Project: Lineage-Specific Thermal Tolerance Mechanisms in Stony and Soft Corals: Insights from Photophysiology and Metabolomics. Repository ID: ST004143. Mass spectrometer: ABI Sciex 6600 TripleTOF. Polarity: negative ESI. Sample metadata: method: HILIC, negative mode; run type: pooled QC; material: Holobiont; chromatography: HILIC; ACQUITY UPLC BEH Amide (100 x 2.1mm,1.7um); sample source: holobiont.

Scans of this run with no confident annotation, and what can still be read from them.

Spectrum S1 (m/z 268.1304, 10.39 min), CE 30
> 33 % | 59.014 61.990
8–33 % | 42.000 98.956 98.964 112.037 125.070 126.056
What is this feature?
Tentative formulas, best first: C10H23NO5P- 0.50; C12H18N3O4- 0.17. If C10H23NO5P-: peaks explained: 126.056 C6H8NO2-, 59.014 C2H3O2-, 42.000 CNO-. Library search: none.

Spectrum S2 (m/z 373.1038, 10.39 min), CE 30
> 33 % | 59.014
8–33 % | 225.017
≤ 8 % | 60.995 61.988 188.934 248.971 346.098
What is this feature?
By mass alone: 59.014 C2H3O2-. Tentative formulas, best first: C10H21N4O9S- 0.09. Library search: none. The spectrum may be mixed.

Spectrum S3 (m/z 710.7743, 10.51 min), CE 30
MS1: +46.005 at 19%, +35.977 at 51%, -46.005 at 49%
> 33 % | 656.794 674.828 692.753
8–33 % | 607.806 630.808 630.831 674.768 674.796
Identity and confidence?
Losses from the precursor: HCl to 674.796, HPO3 to 630.808. Formula: undetermined. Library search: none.

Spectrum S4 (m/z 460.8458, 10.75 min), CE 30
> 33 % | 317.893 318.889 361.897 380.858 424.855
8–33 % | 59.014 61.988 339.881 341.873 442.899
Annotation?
By mass alone: 59.014 C2H3O2-. Formula: undetermined. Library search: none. The spectrum may be mixed.

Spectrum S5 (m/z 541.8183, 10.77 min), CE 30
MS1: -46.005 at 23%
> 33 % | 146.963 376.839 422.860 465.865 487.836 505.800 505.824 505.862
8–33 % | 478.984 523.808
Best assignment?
Losses from the precursor: H2O to 523.808, 2 H2O to 505.800. Formula: undetermined. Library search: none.

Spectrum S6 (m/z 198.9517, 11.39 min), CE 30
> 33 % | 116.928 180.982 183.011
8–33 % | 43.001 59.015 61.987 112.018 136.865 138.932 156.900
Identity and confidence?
Formula: undetermined. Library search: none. The spectrum may be mixed.

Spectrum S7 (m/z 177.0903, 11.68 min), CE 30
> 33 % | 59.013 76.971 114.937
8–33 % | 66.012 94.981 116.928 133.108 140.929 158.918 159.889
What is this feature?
By mass alone: 59.013 C2H3O2-. Formula: undetermined. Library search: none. The spectrum may be mixed.

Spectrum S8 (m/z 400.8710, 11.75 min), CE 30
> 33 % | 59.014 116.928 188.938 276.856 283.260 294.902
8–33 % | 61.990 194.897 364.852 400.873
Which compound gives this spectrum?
Losses from the precursor: 2 H2O to 364.852. By mass alone: 59.014 C2H3O2-. Formula: undetermined. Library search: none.
